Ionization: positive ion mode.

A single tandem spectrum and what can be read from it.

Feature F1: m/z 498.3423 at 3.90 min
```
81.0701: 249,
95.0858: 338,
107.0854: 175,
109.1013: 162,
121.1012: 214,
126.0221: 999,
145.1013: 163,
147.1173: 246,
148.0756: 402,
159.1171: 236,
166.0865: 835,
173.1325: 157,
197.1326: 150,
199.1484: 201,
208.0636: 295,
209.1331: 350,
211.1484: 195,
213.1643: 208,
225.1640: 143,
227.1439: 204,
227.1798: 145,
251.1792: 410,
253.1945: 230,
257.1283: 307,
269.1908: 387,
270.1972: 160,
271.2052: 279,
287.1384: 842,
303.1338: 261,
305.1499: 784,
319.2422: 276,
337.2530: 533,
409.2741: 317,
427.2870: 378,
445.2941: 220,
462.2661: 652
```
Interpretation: Tentative composition C27H48NO7+. Likely class: Steroids and steroid derivatives.
Peak formulas, by exact mass: 81.0701: C6H9+ | 95.0858: C7H11+ | 107.0854: C8H11+ | 109.1013: C8H13+ | 121.1012: C9H13+ | 145.1013: C11H13+ | 147.1173: C11H15+ | 159.1171: C12H15+ | 166.0865: C9H12NO2+ | 173.1325: C13H17+ | 197.1326: C15H17+ | 199.1484: C15H19+ | 209.1331: C16H17+ | 211.1484: C16H19+ | 213.1643: C16H21+ | 225.1640: C17H21+ | 227.1439: C16H19O+ | 227.1798: C17H23+ | 251.1792: C19H23+ | 253.1945: C19H25+ | 269.1908: C19H25O+ | 270.1972: C19H26O+• | 271.2052: C19H27O+ | 319.2422: C24H31+ loss of C3H17NO7 | 337.2530: C24H33O+ loss of C3H15NO6 | 409.2741: C27H37O3+ loss of H11NO4 | 445.2941: C27H41O5+ loss of 2 H2O + NH3
